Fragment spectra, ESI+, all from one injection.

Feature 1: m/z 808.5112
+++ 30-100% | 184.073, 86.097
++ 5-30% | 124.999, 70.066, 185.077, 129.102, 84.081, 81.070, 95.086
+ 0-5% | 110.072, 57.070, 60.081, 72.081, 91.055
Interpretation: Probably PS 38:6, C44H74NO10P, as [M+H]+. Estimated probability 0.85.
Fragment ions: 184.073: C5H15NO4P+; 124.999: C2H6O4P+; 95.086: C7H11+; 91.055: C7H7+; 86.097: C5H12N+; 84.081: C5H10N+; 81.070: C6H9+; 72.081: C4H10N+; 70.066: C4H8N+; 60.081: C3H10N+; 57.070: C4H9+

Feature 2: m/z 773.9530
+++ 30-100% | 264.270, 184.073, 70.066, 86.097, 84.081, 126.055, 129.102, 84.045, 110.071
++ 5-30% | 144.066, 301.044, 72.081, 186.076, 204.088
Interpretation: Fragments with one fitting formula: 144.066 C6H10NO3+, 110.071 C5H8N3+, 86.097 C5H12N+, 84.081 C5H10N+, 84.045 C4H6NO+, 72.081 C4H10N+, 70.066 C4H8N+. Commonly read as 110.071 (histidine immonium), 84.081 (lysine or pipecolate immonium), 84.045 (glutamate or glutamine fragment), though other structures fit.

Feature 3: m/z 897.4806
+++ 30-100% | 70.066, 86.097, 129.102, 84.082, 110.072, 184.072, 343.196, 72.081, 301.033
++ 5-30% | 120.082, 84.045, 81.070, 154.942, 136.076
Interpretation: Fragments with one fitting formula: 136.076 C8H10NO+, 86.097 C5H12N+, 84.082 C5H10N+, 81.070 C6H9+, 72.081 C4H10N+, 70.066 C4H8N+. Commonly read as 136.076 (tyrosine immonium), 84.082 (lysine or pipecolate immonium), 70.066 (proline immonium), though other structures fit.

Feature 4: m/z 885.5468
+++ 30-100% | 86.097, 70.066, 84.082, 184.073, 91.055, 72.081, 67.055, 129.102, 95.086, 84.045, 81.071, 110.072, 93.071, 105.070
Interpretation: Fragments with one fitting formula: 105.070 C8H9+, 95.086 C7H11+, 91.055 C7H7+, 86.097 C5H12N+, 84.082 C5H10N+, 84.045 C4H6NO+, 81.071 C6H9+, 72.081 C4H10N+, 70.066 C4H8N+, 67.055 C5H7+. Commonly read as 91.055 (benzyl or tropylium), 84.082 (lysine or pipecolate immonium), 84.045 (glutamate or glutamine fragment), though other structures fit.

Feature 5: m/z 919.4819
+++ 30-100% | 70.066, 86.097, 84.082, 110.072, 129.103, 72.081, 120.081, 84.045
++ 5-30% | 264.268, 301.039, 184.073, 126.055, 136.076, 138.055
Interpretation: Fragments with one fitting formula: 138.055 C7H8NO2+, 136.076 C8H10NO+, 86.097 C5H12N+, 84.082 C5H10N+, 72.081 C4H10N+, 70.066 C4H8N+. Commonly read as 136.076 (tyrosine immonium), 84.082 (lysine or pipecolate immonium), 70.066 (proline immonium), though other structures fit.

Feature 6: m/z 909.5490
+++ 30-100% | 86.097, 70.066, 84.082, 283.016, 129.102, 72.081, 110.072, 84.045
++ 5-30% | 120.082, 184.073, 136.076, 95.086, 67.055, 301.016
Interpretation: Fragments with one fitting formula: 136.076 C8H10NO+, 95.086 C7H11+, 86.097 C5H12N+, 84.082 C5H10N+, 72.081 C4H10N+, 70.066 C4H8N+, 67.055 C5H7+. Commonly read as 136.076 (tyrosine immonium), 84.082 (lysine or pipecolate immonium), 70.066 (proline immonium), though other structures fit.

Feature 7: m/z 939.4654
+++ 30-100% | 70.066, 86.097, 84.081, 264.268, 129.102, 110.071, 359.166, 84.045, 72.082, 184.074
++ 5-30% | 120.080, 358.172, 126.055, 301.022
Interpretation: Fragments with one fitting formula: 110.071 C5H8N3+, 86.097 C5H12N+, 84.081 C5H10N+, 84.045 C4H6NO+, 72.082 C4H10N+, 70.066 C4H8N+. Commonly read as 110.071 (histidine immonium), 84.081 (lysine or pipecolate immonium), 84.045 (glutamate or glutamine fragment), though other structures fit.

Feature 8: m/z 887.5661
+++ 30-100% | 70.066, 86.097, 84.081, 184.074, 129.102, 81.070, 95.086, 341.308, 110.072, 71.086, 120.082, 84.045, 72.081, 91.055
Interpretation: Fragments with one fitting formula: 95.086 C7H11+, 91.055 C7H7+, 86.097 C5H12N+, 84.081 C5H10N+, 81.070 C6H9+, 72.081 C4H10N+, 71.086 C5H11+, 70.066 C4H8N+. Commonly read as 91.055 (benzyl or tropylium), 84.081 (lysine or pipecolate immonium), 70.066 (proline immonium), though other structures fit.

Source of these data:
Source given for the study: Rattus norvegicus
Acquired on: Thermo Q Exactive HF-X Orbitrap
Sample metadata: method: positive ion mode, reversed phase HSS T3; material: Rat H9C2 cell line; chromatography: Reversed phase; ACQUITY UPLC HSS T3 (100 x 2.1mm,1.8um)
Data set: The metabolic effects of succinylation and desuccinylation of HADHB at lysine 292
